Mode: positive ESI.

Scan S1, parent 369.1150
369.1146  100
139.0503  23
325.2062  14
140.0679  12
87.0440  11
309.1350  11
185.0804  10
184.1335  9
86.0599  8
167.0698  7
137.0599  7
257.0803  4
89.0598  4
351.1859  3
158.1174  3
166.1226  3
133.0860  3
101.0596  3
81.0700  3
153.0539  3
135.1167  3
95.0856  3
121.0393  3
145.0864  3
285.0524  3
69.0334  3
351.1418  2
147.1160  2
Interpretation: Composition C15H22NaO9+; not identified further. A better scan would help confirm this. RT 102 s.

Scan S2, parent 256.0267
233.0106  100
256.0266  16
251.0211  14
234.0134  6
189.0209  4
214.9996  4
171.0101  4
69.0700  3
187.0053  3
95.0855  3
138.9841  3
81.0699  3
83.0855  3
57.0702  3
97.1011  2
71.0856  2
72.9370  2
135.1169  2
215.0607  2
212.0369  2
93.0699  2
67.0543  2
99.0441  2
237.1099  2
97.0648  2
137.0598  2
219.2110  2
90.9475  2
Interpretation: Likely iron adduct ion: FeC9H14NO4+. Estimated probability 0.76. RT 103 s.

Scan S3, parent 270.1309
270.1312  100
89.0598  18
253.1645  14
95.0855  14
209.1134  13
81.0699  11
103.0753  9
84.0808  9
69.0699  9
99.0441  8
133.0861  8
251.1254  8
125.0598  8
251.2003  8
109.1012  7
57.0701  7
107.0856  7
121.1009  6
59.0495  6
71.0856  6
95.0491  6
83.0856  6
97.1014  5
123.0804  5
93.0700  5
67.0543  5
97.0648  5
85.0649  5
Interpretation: Ion formula probably C11H21NNaO5+. This ion alone may not settle the call. Estimated probability 0.76. RT 103 s.
Peak formulas, by exact mass: m/z 57.0701 C4H9+; m/z 59.0495 C3H7O+; m/z 67.0543 C5H7+; m/z 69.0699 C5H9+; m/z 71.0856 C5H11+; m/z 81.0699 C6H9+; m/z 83.0856 C6H11+; m/z 84.0808 C5H10N+; m/z 85.0649 C5H9O+; m/z 89.0598 C4H9O2+; m/z 93.0700 C7H9+; m/z 95.0491 C6H7O+; m/z 95.0855 C7H11+; m/z 97.0648 C6H9O+; m/z 97.1014 C7H13+; m/z 99.0441 C5H7O2+; m/z 103.0753 C5H11O2+; m/z 107.0856 C8H11+; m/z 109.1012 C8H13+; m/z 121.1009 C9H13+; m/z 123.0804 C8H11O+; m/z 125.0598 C7H9O2+; m/z 133.0861 C6H13O3+; m/z 270.1312 C11H21NNaO5+ precursor

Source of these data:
Source given for the study: built environment
Instrument: Q Exactive
This injection: material: metal surface swab; method: C18 positive ESI Q Exactive Plus; surface location: stair_handrail; extract: 50% ethanol; setting: teaching building
Data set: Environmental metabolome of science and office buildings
Tags: built environment
